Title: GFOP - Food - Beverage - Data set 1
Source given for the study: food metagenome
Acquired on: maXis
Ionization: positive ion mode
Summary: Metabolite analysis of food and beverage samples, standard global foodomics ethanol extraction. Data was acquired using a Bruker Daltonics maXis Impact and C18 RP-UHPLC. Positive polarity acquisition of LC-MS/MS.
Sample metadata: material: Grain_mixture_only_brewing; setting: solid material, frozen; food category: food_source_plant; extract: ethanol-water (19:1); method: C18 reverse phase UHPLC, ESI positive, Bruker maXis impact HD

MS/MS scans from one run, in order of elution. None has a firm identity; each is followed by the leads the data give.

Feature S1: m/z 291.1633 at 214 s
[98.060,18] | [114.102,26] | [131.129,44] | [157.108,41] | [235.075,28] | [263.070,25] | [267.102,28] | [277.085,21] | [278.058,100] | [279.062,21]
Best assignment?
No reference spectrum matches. No confident formula. Fragments with one fitting formula: 131.129 C5H15N4+.

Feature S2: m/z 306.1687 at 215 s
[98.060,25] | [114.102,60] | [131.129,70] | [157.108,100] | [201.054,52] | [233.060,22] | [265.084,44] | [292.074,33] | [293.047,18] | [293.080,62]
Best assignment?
The ion is C15H25NNaO4+. Another ion of the same compound would help confirm this. Much of the strong signal is not assigned to this ion.

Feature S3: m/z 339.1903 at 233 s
[161.108,34] | [175.120,13] | [177.056,11] | [194.122,8] | [207.110,50] | [208.116,13] | [208.208,9] | [221.127,11] [C12H17N2O2+ (C5H10O3 lost)] | [293.186,9] [C16H25N2O3+ (CH2O2 lost)] | [339.190,100] [precursor]
What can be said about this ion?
Best ion formula, uncertain: C17H27N2O5+. Estimated probability 0.51.

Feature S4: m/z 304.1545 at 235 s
[144.078,7] | [146.061,12] [C9H8NO+ (C8H14O3 lost)] | [160.074,28] [C10H10NO+ (C7H12O3 lost)] | [172.075,100] [C11H10NO+ (C6H12O3 lost)] | [173.078,12] | [188.071,27] [C11H10NO2+ (C6H12O2 lost)] | [190.087,9] [C11H12NO2+ (C6H10O2 lost)] | [200.071,70] [C12H10NO2+ (C5H12O2 lost)] | [201.074,11] | [218.081,13] [C12H12NO3+ (C5H10O lost)]
What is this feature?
C17H22NO4+; most likely C17H21NO4 as [M+H]+. No structure assigned. Estimated probability 0.88.

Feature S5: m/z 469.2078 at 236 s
[98.060,20] [C5H8NO+] | [157.107,53] [C6H13N4O+] | [177.053,17] [C10H9O3+] | [267.100,31] [C17H15O3+] | [293.082,14] | [295.096,87] [C18H15O4+ (C6H14N4O2 lost)] | [296.100,23] | [313.107,21] [C18H17O5+ (C6H12N4O lost)] | [321.075,21] [C19H13O5+ (C5H16N4O lost)] | [469.208,100] [precursor]
Which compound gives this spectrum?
C24H29N4O6+; most likely C24H28N4O6 as [M+H]+. No structure assigned. Estimated probability 0.82.

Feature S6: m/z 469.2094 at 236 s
[98.059,19] [C5H8NO+] | [115.087,13] [C5H11N2O+] | [157.108,65] [C6H13N4O+] | [177.054,16] [C10H9O3+] | [267.100,24] [C17H15O3+] | [295.096,93] [C18H15O4+ (C6H14N4O2 lost)] | [296.099,15] | [313.107,19] [C18H17O5+ (C6H12N4O lost)] | [321.076,29] [C19H13O5+ (C5H16N4O lost)] | [469.207,100] [precursor]
What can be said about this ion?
C24H29N4O6+; most likely C24H28N4O6 as [M+H]+. No structure assigned. A better scan would help confirm this. Estimated probability 0.79.

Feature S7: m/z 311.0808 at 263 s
[92.049,20] [C6H6N+ (piece *c1ccc(N)cc1)] | [108.044,37] [C6H6NO+] | [154.060,11] [C6H8N3O2+ (piece *Nc1cc(OC)nc(OC)n1)] | [155.068,7] | [156.011,38] [C6H6NO2S+ (piece *S(=O)(=O)c1ccc(N)cc1)] | [156.076,100] [C6H10N3O2+ (piece *Nc1cc(OC)nc(OC)n1)] | [173.058,9] | [218.022,7] [C6H8N3O4S+ (piece *S(=O)(=O)Nc1cc(OC)nc(OC)n1)] | [245.103,11] [C12H13N4O2+ (H2O2S lost)] | [311.081,17] [precursor]
Best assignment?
Likely Sulfadimethoxine, COc1cc(NS(=O)(=O)c2ccc(N)cc2)nc(OC)n1 (C12H14N4O4S, [M+H]+). Estimated probability 0.79.
Ranked candidates for C12H14N4O4S [M+H]+: Sulfadimethoxine, COc1cc(NS(=O)(=O)c2ccc(N)cc2)nc(OC)n1, p=0.79; sulphamoprine, COc1cc(OC)nc(NS(=O)(=O)c2ccc(N)cc2)n1, p=0.09; Sulfadoxine, COc1ncnc(NS(=O)(=O)c2ccc(N)cc2)c1OC, p=0.05; not listed, p=0.07

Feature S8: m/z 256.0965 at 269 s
[115.057,6] | [155.087,11] | [165.070,31] [C13H9+ (C2H5NO3 lost)] | [167.072,12] | [180.076,19] | [181.084,19] | [182.096,100] [C13H12N+ (C2H2O3 lost)] | [183.101,9] | [210.091,22] [C14H12NO+ (CH2O2 lost)] | [228.103,9]
Which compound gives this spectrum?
Tentatively O=Cc1ccc2n1C(Cc1ccccc1)C(=O)OC2 (C15H13NO3, [M+H]+). Estimated probability 0.63.
Ranked candidates for C15H13NO3 [M+H]+: O=Cc1ccc2n1C(Cc1ccccc1)C(=O)OC2, p=0.63; O=C(O)Cc1cc2c([nH]1)C(=O)c1ccccc1CC2, p=0.04; not listed, p=0.33

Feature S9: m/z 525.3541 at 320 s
[150.091,21] [C9H12NO+] | [167.118,8] [C9H15N2O+] | [328.265,15] [C22H34NO+ (C6H15NO6 lost)] | [357.290,9] [C23H37N2O+ (C5H12O6 lost)] | [423.299,100] [C27H39N2O2+ (CH10O5 lost)] | [424.303,37] | [435.299,9] [C28H39N2O2+ (H10O5 lost)] | [453.311,24] [C28H41N2O3+ (H8O4 lost)] | [489.332,9] [C28H45N2O5+ (2 H2O lost)] | [507.338,15] [C28H47N2O6+ (H2O lost)]
What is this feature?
C28H49N2O7+; most likely C28H48N2O7 as [M+H]+. No structure assigned. Estimated probability 0.76.

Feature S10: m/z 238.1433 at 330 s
[109.065,14] [C7H9O+ (C6H11NO2 lost)] | [119.084,5] [C9H11+ (C4H9NO3 lost)] | [135.107,3] | [136.109,30] | [148.075,24] [C9H10NO+ (C4H10O2 lost)] | [149.084,6] | [150.126,7] | [178.122,100] [C11H16NO+ (C2H4O2 lost)] | [179.125,10] | [238.143,13] [precursor]
Best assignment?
C13H20NO3+; most likely C13H19NO3 as [M+H]+. No structure assigned. Estimated probability 0.85.

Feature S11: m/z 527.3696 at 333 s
[150.091,18] [C9H12NO+] | [175.147,26] [C13H19+] | [330.278,21] [C22H36NO+ (C6H15NO6 lost)] | [425.317,100] [C27H41N2O2+ (CH10O5 lost)] | [426.320,32] | [427.328,13] [C27H43N2O2+ (CH8O5 lost)] | [455.328,18] [C28H43N2O3+ (H8O4 lost)] | [473.339,12] [C28H45N2O4+ (3 H2O lost)] | [491.349,15] [C28H47N2O5+ (2 H2O lost)] | [509.357,17] [C28H49N2O6+ (H2O lost)]
Annotation?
C28H51N2O7+; most likely C28H50N2O7 as [M+H]+. No structure assigned. Estimated probability 0.85.

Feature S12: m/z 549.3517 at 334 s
[387.298,15] [C22H40N2NaO2+ (C6H10O5 lost)] | [388.300,2] | [399.299,4] | [429.308,100] | [430.312,30] | [431.322,8] | [513.328,5] | [549.351,54] [precursor]
Identity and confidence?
C28H50N2NaO7+; most likely C28H50N2O7 as [M+Na]+. No structure assigned. Another ion of the same compound would help confirm this. Estimated probability 0.80.

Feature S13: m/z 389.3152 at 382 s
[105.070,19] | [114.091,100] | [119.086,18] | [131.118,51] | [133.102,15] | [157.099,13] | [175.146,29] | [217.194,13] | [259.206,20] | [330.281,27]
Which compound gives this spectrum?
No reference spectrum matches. Ranked ion formulas (unconfirmed): C24H41N2O2+, score 0.37. Fragments with one fitting formula: 133.102 C10H13+, 131.118 C6H15N2O+, 119.086 C9H11+, 105.070 C8H9+.

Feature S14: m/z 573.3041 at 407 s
[95.084,5] [C7H11+] | [98.977,3] | [109.098,3] | [155.012,10] | [173.020,4] [C3H10O6P+] | [184.072,3] | [239.237,4] | [261.033,5] | [313.273,100] [C19H37O3+] | [314.277,22]
Annotation?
Likely the lipid LPI 16:0 (C25H49O12P, [M+H]+). Estimated probability 0.89.

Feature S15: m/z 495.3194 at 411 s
[98.982,1] | [155.012,1] | [184.072,3] [C5H15NO4P+] | [236.150,2] | [273.117,1] | [313.275,8] | [331.156,1] | [477.309,3] [C23H46N2O6P+ (H2O lost)] | [493.348,1] | [495.319,100] [precursor]
What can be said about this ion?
Best ion formula, uncertain: C23H48N2O7P+. Another ion of the same compound would help confirm this. Estimated probability 0.80.

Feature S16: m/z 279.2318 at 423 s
[67.055,32] [C5H7+] | [79.054,25] [C6H7+] | [81.070,81] [C6H9+ (C12H22O2 lost)] | [95.085,100] [C7H11+ (C11H20O2 lost)] | [107.084,23] | [109.100,37] [C8H13+ (C10H18O2 lost)] | [131.085,17] [C10H11+ (C8H20O2 lost)] | [135.117,20] [C10H15+ (C8H16O2 lost)] | [137.132,17] [C10H17+ (C8H14O2 lost)] | [173.132,23]
Which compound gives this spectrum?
Likely the lipid FA 18:3 (C18H30O2, [M+H]+). Estimated probability 0.81.

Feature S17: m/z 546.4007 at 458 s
[121.064,46] [C8H9O+] | [133.086,90] | [147.080,22] [C10H11O+] | [165.089,26] [C10H13O2+] | [177.112,32] | [247.207,98] [C17H27O+] | [291.232,100] [C19H31O2+] | [403.231,32] [C20H35O8+ (C9H21N lost)] | [487.284,45] | [529.380,23]
What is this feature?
[M+NH4]+ of C29H52O8; a weak lead is CCCCCCCCCc1ccc(OCCOCCOCCOCCOCCOCCOCCO)cc1 or something close to it. Estimated probability 0.50.
Ranked candidates for C29H52O8 [M+NH4]+: CCCCCCCCCc1ccc(OCCOCCOCCOCCOCCOCCOCCO)cc1, p=0.21; CCCCCCC(C)(C)c1ccc(OCCOCCOCCOCCOCCOCCOCCO)cc1, p=0.17; not listed, p=0.62

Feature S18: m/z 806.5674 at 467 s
[146.981,82] [C2H5NaO4P+] | [184.073,21] | [502.338,7] | [601.518,37] | [602.522,9] | [623.503,61] | [624.505,27] | [747.493,67] [C41H73NaO8P+ (C3H9N lost)] | [748.497,25] | [806.567,100] [precursor]
What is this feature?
Best ion formula, uncertain: C44H82NNaO8P+. Class: Glycerophospholipids. Estimated probability 0.74.

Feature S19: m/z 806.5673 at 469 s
[146.980,80] [C2H5NaO4P+] | [164.991,8] [C2H7NaO5P+] | [184.073,14] | [601.512,22] | [623.501,52] | [624.502,23] | [747.496,54] [C41H73NaO8P+ (C3H9N lost)] | [748.500,24] | [749.499,8] | [806.567,100] [precursor]
Which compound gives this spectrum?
Best ion formula, uncertain: C44H82NNaO8P+. Class: Glycerophospholipids. Estimated probability 0.74.

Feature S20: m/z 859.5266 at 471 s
[283.018,97] [C8H12O9P+] | [337.274,13] [C21H37O3+] | [577.520,16] [C37H69O4+] | [578.522,13] | [599.504,81] [C39H67O4+] | [600.508,39] | [601.512,12] | [603.536,100] [C39H71O4+] | [604.540,26] | [859.534,24] [precursor]
Annotation?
A weak lead: PI 36:4, C45H79O13P, [M+H]+. A better scan would help confirm this. Estimated probability 0.55.

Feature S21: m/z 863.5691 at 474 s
[184.073,8] | [265.254,9] [C18H33O+] | [283.019,17] [C8H12O9P+] | [599.506,10] [C39H67O4+] | [600.506,18] | [601.515,8] [C39H69O4+] | [603.536,100] [C39H71O4+] | [604.538,44] | [605.541,8] | [860.538,6]
What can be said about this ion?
C45H84O13P+; most likely C45H83O13P as [M+H]+. No structure assigned. Estimated probability 0.80.

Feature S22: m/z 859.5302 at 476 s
[265.253,13] [C18H33O+] | [283.018,75] | [577.521,15] [C37H69O4+] | [578.524,15] | [599.504,78] [C39H67O4+] | [600.505,33] | [601.516,8] | [603.535,100] | [604.538,29] | [859.524,17] [precursor]
What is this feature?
Best ion formula, uncertain: C43H81NaO13P+. Estimated probability 0.54.

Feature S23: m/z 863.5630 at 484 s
[184.073,7] | [265.251,10] [C18H33O+] | [283.018,16] [C8H12O9P+] | [339.289,6] [C21H39O3+] | [599.505,11] [C39H67O4+] | [600.505,15] | [603.534,100] [C39H71O4+] | [604.539,42] | [605.540,9] | [806.565,6]
Which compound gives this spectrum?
C45H84O13P+; most likely C45H83O13P as [M+H]+. No structure assigned. Estimated probability 0.80.

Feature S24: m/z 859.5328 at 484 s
[265.252,13] [C18H33O+] | [283.019,78] | [337.276,10] | [577.520,13] [C37H69O4+] | [578.523,14] | [599.505,63] [C39H67O4+] | [600.508,28] | [603.535,100] [C39H71O4+] | [604.539,32] | [859.528,22] [precursor]
Identity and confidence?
Best ion formula, uncertain: C43H81NaO13P+. Estimated probability 0.54.

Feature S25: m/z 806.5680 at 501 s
[86.096,11] [C5H12N+] | [146.981,76] [C2H5NaO4P+] | [184.073,38] | [601.520,30] | [602.521,12] | [623.502,62] | [624.505,18] | [747.495,54] [C41H73NaO8P+ (C3H9N lost)] | [748.497,28] | [806.569,100] [precursor]
Identity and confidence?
Best ion formula, uncertain: C44H82NNaO8P+. Estimated probability 0.74.

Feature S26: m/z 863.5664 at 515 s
[184.073,11] | [265.251,6] [C18H33O+] | [283.019,12] [C8H12O9P+] | [339.288,4] [C21H39O3+] | [599.504,5] [C39H67O4+] | [600.504,7] | [603.535,100] [C39H71O4+] | [604.538,47] | [605.540,8] | [860.527,4]
Which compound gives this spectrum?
C45H84O13P+; most likely C45H83O13P as [M+H]+. No structure assigned. Estimated probability 0.81.

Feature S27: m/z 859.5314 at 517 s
[265.254,7] [C18H33O+] | [283.018,46] | [339.288,4] | [577.517,11] | [578.524,5] | [599.503,36] | [600.505,13] | [603.535,100] | [604.538,28] | [859.534,8] [precursor]
Best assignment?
Best ion formula, uncertain: C43H81NaO13P+. Estimated probability 0.54.

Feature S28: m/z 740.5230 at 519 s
[184.072,3] | [265.252,3] | [306.279,100] [C20H36NO+] | [307.282,23] | [308.290,4] | [337.275,8] | [339.290,2] | [599.501,2] | [603.536,33] [C39H71O4+ (C2H4NO4P lost)] | [604.539,7]
Annotation?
[M+H]+ of C41H74NO8P; a weak lead is LNAPE 18:2/N-18:2, CCCCCC=CCC=CCCCCCCCC(=O)NCCOP(=O)(O)OCC(O)COC(=O)CCCCCCCC=CCC=CCCCCC or something close to it. Class: Glycerophospholipids. Estimated probability 0.56.
Ranked candidates for C41H74NO8P [M+H]+: LNAPE 18:2/N-18:2, CCCCCC=CCC=CCCCCCCCC(=O)NCCOP(=O)(O)OCC(O)COC(=O)CCCCCCCC=CCC=CCCCCC, p=0.56; not listed, p=0.44

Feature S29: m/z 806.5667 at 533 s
[86.096,5] [C5H12N+] | [146.981,64] [C2H5NaO4P+] | [184.072,11] | [601.517,24] | [602.524,10] | [623.501,48] | [624.505,23] | [747.494,53] [C41H73NaO8P+ (C3H9N lost)] | [748.497,23] | [806.567,100] [precursor]
What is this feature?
Best ion formula, uncertain: C44H82NNaO8P+. Estimated probability 0.74.

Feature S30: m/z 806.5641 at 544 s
[146.981,94] [C2H5NaO4P+] | [184.073,26] | [621.487,31] | [623.501,42] | [624.503,27] [C35H72NNaO4P+ (C9H10O4 lost)] | [745.482,25] | [747.493,57] [C41H73NaO8P+ (C3H9N lost)] | [748.498,28] | [804.556,39] | [806.568,100] [precursor]
Identity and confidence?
Best ion formula, uncertain: C44H82NNaO8P+. Estimated probability 0.74.

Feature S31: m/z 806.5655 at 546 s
[146.981,100] | [621.483,56] | [622.489,22] | [623.502,42] | [624.505,23] | [745.478,51] | [747.492,45] [C43H72O8P+ (C3H9N lost)] | [748.499,21] | [804.553,85] | [806.566,75] [precursor]
Which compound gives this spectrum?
Best ion formula, uncertain: C46H81NO8P+. A better scan would help confirm this. Estimated probability 0.88.

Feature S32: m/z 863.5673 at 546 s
[184.074,16] | [262.052,2] | [265.251,8] [C18H33O+] | [283.019,8] [C8H12O9P+] | [339.289,4] | [603.535,100] [C39H71O4+] | [604.539,42] | [605.540,9] | [860.532,2]
What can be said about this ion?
C45H84O13P+; most likely C45H83O13P as [M+H]+. No structure assigned. Estimated probability 0.81.

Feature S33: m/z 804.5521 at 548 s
[146.981,94] [C2H5NaO4P+] | [184.075,16] [C12H10NO+] | [599.507,23] [C34H73NaO4P+] | [621.486,62] | [622.491,29] | [623.502,29] | [745.478,56] [C41H71NaO8P+ (C3H9N lost)] | [746.481,26] | [747.493,34] [C41H73NaO8P+ (C3H7N lost)] | [804.551,100] [precursor]
What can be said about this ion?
C44H80NNaO8P+; most likely C44H80NO8P as [M+Na]+. No structure assigned. Estimated probability 0.80.

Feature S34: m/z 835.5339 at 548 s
[95.085,3] | [123.116,3] | [184.072,4] | [239.236,6] [C16H31O+] | [263.237,4] [C18H31O+] | [313.274,5] [C19H37O3+] | [575.505,100] [C37H67O4+] | [576.508,42] | [577.518,53] [C37H69O4+] | [578.522,15]
What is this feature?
A weak lead: PI 34:2, C43H79O13P, [M+H]+. Estimated probability 0.64.
